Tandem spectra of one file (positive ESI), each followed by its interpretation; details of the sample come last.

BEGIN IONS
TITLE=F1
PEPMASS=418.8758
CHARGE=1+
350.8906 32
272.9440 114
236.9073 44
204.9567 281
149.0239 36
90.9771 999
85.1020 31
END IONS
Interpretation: Likely inorganic or metal-containing ion. Eluted at 0.7 min.

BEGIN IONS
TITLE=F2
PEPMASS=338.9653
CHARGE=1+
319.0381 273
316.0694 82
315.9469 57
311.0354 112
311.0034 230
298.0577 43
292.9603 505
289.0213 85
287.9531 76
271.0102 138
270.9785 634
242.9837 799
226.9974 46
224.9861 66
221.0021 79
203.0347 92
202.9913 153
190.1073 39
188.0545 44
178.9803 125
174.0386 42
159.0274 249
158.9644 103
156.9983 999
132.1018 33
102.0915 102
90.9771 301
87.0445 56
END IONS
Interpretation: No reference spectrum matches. No confident formula. Precursor loses CH2O2 to 292.9603. Small ions: 87.0445 C4H7O2+. Eluted at 0.8 min.

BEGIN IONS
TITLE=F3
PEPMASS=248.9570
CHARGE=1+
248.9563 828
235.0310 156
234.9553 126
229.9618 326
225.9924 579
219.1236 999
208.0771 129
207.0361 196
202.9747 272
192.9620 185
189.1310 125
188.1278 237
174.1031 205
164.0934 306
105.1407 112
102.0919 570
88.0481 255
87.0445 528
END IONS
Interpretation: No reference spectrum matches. No confident formula. Eluted at 1.1 min.

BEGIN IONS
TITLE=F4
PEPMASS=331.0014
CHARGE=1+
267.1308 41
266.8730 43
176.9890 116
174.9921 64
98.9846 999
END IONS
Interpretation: Likely inorganic or metal-containing ion. Eluted at 1.2 min.

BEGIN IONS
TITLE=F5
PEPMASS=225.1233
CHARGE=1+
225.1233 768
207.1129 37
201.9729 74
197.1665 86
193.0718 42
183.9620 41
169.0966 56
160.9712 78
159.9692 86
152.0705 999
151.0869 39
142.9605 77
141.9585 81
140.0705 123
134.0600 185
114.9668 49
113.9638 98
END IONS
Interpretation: Tentative composition C11H17N2O3+. The call may need more than this one scan. Eluted at 1.2 min.
Candidates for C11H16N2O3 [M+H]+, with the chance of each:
- CCC(=O)NCc1c(CO)cnc(C)c1O, p=0.17
- other, p=0.83
Fragment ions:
- 134.0600: C8H8NO+ (loss of C3H9NO2)
- 140.0705: C7H10NO2+ (loss of C4H7NO)
- 152.0705: C8H10NO2+ (loss of C3H7NO)
- 169.0966: C8H13N2O2+ (loss of C3H4O)
- 225.1233: precursor

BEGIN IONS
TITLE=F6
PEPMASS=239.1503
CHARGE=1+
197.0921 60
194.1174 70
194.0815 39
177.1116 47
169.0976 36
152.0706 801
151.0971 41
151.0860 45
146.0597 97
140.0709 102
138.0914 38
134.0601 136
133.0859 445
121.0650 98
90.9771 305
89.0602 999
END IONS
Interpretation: Tentative composition C10H23O6+. Possibly formed in the source. Eluted at 2.0 min.
Fragment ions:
- 89.0602: C4H9O2+
- 121.0650: C8H9O+
- 133.0859: C6H13O3+
- 151.0971: C6H15O4+ (loss of C4H8O2)
- 177.1116: C8H17O4+ (loss of C2H6O2)

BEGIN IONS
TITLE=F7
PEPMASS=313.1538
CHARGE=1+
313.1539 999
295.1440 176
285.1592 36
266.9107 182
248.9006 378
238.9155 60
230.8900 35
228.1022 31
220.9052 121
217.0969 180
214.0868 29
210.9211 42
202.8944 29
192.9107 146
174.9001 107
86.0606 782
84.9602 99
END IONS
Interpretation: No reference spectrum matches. No confident formula. Precursor loses H2O to 295.1440. Small ions: 86.0606 C4H8NO+. Eluted at 2.7 min.

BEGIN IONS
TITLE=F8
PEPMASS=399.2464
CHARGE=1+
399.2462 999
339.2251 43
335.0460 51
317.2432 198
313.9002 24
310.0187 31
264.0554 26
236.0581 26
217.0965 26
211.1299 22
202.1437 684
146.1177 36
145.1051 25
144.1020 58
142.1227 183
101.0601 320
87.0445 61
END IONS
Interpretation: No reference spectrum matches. No confident formula. Small ions: 87.0445 C4H7O2+. Eluted at 3.0 min.

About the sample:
Listed for the study as a whole: Streptomyces, Micromonospora, Actinomadura, Verrucosispora
Mass spectrometer: Q Exactive
This injection: extract: ethyl acetate; time: 7 days; medium: medium A1; method: Q Exactive, C18, positive mode; strain: PTE-004; material: bacterial culture crude extract
Title: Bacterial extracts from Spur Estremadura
